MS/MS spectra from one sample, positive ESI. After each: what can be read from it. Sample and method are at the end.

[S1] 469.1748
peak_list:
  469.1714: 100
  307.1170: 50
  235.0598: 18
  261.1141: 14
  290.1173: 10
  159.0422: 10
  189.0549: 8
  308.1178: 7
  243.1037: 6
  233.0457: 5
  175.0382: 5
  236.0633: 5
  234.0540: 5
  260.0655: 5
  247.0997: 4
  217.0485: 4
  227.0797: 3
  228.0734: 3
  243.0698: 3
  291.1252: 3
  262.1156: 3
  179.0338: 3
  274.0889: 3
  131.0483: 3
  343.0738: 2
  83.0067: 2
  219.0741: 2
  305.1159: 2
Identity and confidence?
[M+H]+ of C22H28O11; probably Prim-O-glucosylcimifugin, COc1c2c(cc3oc(COC4OC(CO)C(O)C(O)C4O)cc(=O)c13)OC(C(C)(C)O)C2 or a near isomer. tR 2.0 min.
Candidates for C22H28O11 [M+H]+, with the chance of each: Prim-O-glucosylcimifugin, COc1c2c(cc3oc(COC4OC(CO)C(O)C(O)C4O)cc(=O)c13)OC(C(C)(C)O)C2, p=45%; none of these, p=55%
Fragment ions: 131.0483 C9H7O+; 159.0422 C10H7O2+; 175.0382 C10H7O3+; 179.0338 C9H7O4+; 189.0549 C11H9O3+; 217.0485 C12H9O4+; 233.0457 C12H9O5+; 235.0598 C12H11O5+; 243.0698 C7H15O9+; 243.1037 C15H15O3+; 261.1141 C15H17O4+; 291.1252 C16H19O5+; 305.1159 C20H17O3+; 307.1170 C16H19O6+; 469.1714 C22H29O11+ (precursor)

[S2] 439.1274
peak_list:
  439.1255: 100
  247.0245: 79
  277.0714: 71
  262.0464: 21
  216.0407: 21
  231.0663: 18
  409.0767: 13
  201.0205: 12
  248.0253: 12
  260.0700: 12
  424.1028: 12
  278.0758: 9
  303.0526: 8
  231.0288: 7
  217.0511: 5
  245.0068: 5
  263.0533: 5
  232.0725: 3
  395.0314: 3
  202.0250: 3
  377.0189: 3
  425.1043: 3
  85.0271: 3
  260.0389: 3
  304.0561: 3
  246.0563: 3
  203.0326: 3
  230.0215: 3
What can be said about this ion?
Tentatively Ammiol glucoside, COc1c2occc2c(OC)c2c(=O)cc(COC3OC(CO)C(O)C(O)C3O)oc12 or a related isomer (C20H22O11, [M+H]+). Likely class: Benzopyrans. tR 2.1 min.
Candidates for C20H22O11 [M+H]+, with the chance of each: Ammiol glucoside, COc1c2occc2c(OC)c2c(=O)cc(COC3OC(CO)C(O)C(O)C3O)oc12, p=50%; none of these, p=50%
Fragment ions: 217.0511 C12H9O4+; 231.0288 C12H7O5+; 231.0663 C13H11O4+; 247.0245 C12H7O6+; 263.0533 C13H11O6+; 277.0714 C14H13O6+; 303.0526 C15H11O7+; 409.0767 C18H17O11+ (loss of C2H6); 439.1255 C20H23O11+ (precursor)

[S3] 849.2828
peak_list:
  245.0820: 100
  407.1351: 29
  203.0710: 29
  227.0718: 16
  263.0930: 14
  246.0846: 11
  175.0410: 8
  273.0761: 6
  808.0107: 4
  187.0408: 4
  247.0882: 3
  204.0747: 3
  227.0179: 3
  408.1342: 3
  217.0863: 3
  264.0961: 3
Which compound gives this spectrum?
Tentative composition C44H46N2NaO14+. This ion alone may not settle the call. tR 2.2 min.
Fragment ions: 203.0710 C12H11O3+; 227.0718 C14H11O3+; 245.0820 C14H13O4+; 263.0930 C14H15O5+

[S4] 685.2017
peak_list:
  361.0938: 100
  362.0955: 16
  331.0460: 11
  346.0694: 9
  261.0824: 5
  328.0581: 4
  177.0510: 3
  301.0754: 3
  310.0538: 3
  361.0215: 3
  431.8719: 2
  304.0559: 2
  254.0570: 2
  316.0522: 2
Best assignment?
Tentative composition C30H37O18+. tR 2.3 min.
Fragment ions: 261.0824 C7H17O10+; 331.0460 C16H11O8+; 361.0938 C18H17O8+

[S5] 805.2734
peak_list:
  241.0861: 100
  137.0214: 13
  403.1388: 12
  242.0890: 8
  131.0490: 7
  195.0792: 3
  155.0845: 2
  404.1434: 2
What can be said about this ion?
Tentative composition C42H45O16+. This ion alone may not settle the call. tR 2.8 min.
Fragment ions: 131.0490 C9H7O+; 241.0861 C15H13O3+; 403.1388 C21H23O8+

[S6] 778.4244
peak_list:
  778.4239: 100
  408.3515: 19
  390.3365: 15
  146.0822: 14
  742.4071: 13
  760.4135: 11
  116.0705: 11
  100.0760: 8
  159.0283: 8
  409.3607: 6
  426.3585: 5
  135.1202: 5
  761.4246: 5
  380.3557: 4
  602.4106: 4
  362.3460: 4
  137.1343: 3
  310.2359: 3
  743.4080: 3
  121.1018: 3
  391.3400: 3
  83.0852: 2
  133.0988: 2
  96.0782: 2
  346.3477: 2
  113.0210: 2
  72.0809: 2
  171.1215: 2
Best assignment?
Tentative composition C37H64NO16+. tR 2.9 min.
Candidates for C37H63NO16 [M+H]+, with the chance of each: CCCCC(C)C(OC(=O)CC(CC(=O)O)C(=O)O)C(C)(CC(C)CC(O)CCCCC(O)CC(O)C(C)NC(C)=O)OC(=O)CC(CC(=O)O)C(=O)O, p=39%; none of these, p=61%
Fragment ions: 72.0809 C4H10N+; 83.0852 C6H11+; 100.0760 C5H10NO+; 116.0705 C5H10NO2+; 121.1018 C9H13+; 137.1343 C10H17+; 146.0822 C6H12NO3+; 159.0283 C6H7O5+; 310.2359 C18H32NO3+; 346.3477 C24H44N+; 362.3460 C24H44NO+; 380.3557 C24H46NO2+; 390.3365 C25H44NO2+; 408.3515 C25H46NO3+; 426.3585 C25H48NO4+; 742.4071 C37H60NO14+ (loss of 2 H2O); 760.4135 C37H62NO15+ (loss of H2O); 778.4239 C37H64NO16+ (precursor)

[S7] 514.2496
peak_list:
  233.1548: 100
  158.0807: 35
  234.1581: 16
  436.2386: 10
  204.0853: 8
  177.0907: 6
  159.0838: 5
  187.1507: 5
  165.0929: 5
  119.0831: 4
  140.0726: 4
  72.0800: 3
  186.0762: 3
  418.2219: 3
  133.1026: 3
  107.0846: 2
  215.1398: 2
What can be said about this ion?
Tentative composition C28H36NO8+. This scan alone may not settle the call. tR 3.2 min.
Candidates for C28H35NO8 [M+H]+, with the chance of each: CC1CCC2C(C)(C)C(=O)CCC2(C)C12Cc1c(O)cc3c(c1O2)CN(C(CCC(=O)O)C(=O)O)C3=O, p=20%; none of these, p=80%
Fragment ions: 158.0807 C7H12NO3+; 165.0929 C10H13O2+; 177.0907 C11H13O2+; 204.0853 C8H14NO5+; 233.1548 C15H21O2+

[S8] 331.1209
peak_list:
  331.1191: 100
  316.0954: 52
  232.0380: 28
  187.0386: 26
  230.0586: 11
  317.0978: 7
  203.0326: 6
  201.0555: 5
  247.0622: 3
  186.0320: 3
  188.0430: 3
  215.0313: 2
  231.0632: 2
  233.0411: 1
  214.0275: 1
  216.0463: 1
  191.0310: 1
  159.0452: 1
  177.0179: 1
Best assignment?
Tentative composition C18H19O6+. tR 3.4 min.
Candidates for C18H18O6 [M+H]+, with the chance of each: CCC(C)C(=O)OCc1cc(=O)c2c(OC)c3ccoc3cc2o1, p=22%; none of these, p=78%
Fragment ions: 187.0386 C11H7O3+; 201.0555 C12H9O3+; 203.0326 C11H7O4+; 247.0622 C13H11O5+ (loss of C5H8O); 331.1191 C18H19O6+ (precursor)

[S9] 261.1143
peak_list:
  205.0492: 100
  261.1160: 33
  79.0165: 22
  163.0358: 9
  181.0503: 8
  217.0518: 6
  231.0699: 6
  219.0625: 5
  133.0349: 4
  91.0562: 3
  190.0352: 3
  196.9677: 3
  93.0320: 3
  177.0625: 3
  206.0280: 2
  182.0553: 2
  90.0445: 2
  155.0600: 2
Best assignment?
Likely formula C15H16O4 ([M+H]+, ion C15H17O4+). tR 3.4 min.
Fragment ions: 79.0165 C5H3O+; 181.0503 C9H9O4+ (loss of C6H8); 205.0492 C11H9O4+ (loss of C4H8); 217.0518 C12H9O4+ (loss of C3H8)

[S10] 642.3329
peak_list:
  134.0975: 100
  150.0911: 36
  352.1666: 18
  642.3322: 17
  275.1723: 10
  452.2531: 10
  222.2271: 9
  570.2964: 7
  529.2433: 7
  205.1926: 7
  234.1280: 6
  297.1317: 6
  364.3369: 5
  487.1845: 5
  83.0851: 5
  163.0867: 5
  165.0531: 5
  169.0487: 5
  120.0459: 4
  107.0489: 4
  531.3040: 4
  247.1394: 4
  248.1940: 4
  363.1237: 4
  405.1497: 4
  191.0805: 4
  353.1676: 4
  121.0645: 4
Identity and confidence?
Likely formula C36H43N5O6 ([M+H]+, ion C36H44N5O6+). tR 3.5 min.
Candidates for C36H43N5O6 [M+H]+, with the chance of each: Cycloaspeptide A, CC(C)CC1N=C(O)C(Cc2ccccc2)N(C)C(=O)C(C)N=C(O)c2ccccc2N=C(O)C(Cc2ccc(O)cc2)N(C)C1=O, p=34%; none of these, p=66%
Fragment ions: 83.0851 C6H11+; 107.0489 C7H7O+; 120.0459 C7H6NO+; 134.0975 C9H12N+; 150.0911 C9H12NO+; 163.0867 C9H11N2O+; 169.0487 C8H9O4+; 205.1926 C10H25N2O2+; 234.1280 C17H16N+; 247.1394 C9H19N4O4+; 248.1940 C11H26N3O3+; 405.1497 C28H21O3+; 487.1845 C28H27N2O6+; 570.2964 C34H40N3O5+ (loss of C2H4N2O); 642.3322 C36H44N5O6+ (precursor)

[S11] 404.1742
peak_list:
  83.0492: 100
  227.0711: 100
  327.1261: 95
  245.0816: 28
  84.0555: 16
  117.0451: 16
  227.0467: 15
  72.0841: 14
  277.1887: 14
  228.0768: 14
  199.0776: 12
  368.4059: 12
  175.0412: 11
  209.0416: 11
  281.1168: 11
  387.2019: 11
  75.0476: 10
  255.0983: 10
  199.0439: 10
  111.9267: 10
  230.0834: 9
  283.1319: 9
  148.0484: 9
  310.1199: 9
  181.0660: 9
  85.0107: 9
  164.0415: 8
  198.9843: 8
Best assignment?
[M+NH4]+ of C21H22O7; probably Samidin, CC(=O)OC1c2c(ccc3ccc(=O)oc23)OC(C)(C)C1OC(=O)C=C(C)C or a near isomer. Likely class: Coumarins and derivatives. tR 4.2 min.
Candidates for C21H22O7 [M+NH4]+, with the chance of each: CC=C(C)C(=O)OC1C(OC(C)=O)c2c(ccc3ccc(=O)oc23)OC1(C)C, p=30%; Samidin, CC(=O)OC1c2c(ccc3ccc(=O)oc23)OC(C)(C)C1OC(=O)C=C(C)C, p=24%; Isosamidin, CC(=O)OC1C(OC(=O)C=C(C)C)c2c(ccc3ccc(=O)oc23)OC1(C)C, p=5%; CC=C(C)C(=O)OC1c2c(ccc3ccc(=O)oc23)OC(C)(C)C1OC(C)=O, p=5%; none of these, p=36%
Fragment ions: 83.0492 C5H7O+; 181.0660 C13H9O+; 199.0776 C13H11O2+; 227.0711 C14H11O3+; 230.0834 C13H12NO3+; 245.0816 C14H13O4+; 281.1168 C18H17O3+; 283.1319 C18H19O3+; 327.1261 C19H19O5+ (loss of C2H7NO2)

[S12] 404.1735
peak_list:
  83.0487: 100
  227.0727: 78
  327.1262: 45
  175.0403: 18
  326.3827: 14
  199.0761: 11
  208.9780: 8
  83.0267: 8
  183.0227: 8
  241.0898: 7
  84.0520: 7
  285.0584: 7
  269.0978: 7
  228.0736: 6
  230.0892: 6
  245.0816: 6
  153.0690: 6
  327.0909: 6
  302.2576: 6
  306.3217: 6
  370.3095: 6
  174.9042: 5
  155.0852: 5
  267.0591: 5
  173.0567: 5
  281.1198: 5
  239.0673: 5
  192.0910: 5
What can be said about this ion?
Tentatively Samidin, CC(=O)OC1c2c(ccc3ccc(=O)oc23)OC(C)(C)C1OC(=O)C=C(C)C or a related isomer (C21H22O7, [M+NH4]+). Likely class: Coumarins and derivatives. tR 4.7 min.
Candidates for C21H22O7 [M+NH4]+, with the chance of each: CC=C(C)C(=O)OC1C(OC(C)=O)c2c(ccc3ccc(=O)oc23)OC1(C)C, p=30%; Samidin, CC(=O)OC1c2c(ccc3ccc(=O)oc23)OC(C)(C)C1OC(=O)C=C(C)C, p=17%; Isosamidin, CC(=O)OC1C(OC(=O)C=C(C)C)c2c(ccc3ccc(=O)oc23)OC1(C)C, p=7%; CC=C(C)C(=O)OC1c2c(ccc3ccc(=O)oc23)OC(C)(C)C1OC(C)=O, p=6%; Peucenidin, CC(=O)OC1c2c(ccc3ccc(=O)oc23)OC1C(C)(C)OC(=O)C=C(C)C, p=4%; none of these, p=36%
Fragment ions: 83.0487 C5H7O+; 153.0690 C12H9+; 155.0852 C12H11+; 175.0403 C10H7O3+; 199.0761 C13H11O2+; 227.0727 C14H11O3+; 245.0816 C14H13O4+; 269.0978 C20H13O+; 281.1198 C18H17O3+; 327.1262 C19H19O5+ (loss of C2H7NO2)

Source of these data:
MS platform: Maxis II HD Bruker q-TOF
Sample: run type: standard; material: 7-methoxy-8-(3-methyl-5-oxo-2H-furan-4-yl)chromen-2-one
Project: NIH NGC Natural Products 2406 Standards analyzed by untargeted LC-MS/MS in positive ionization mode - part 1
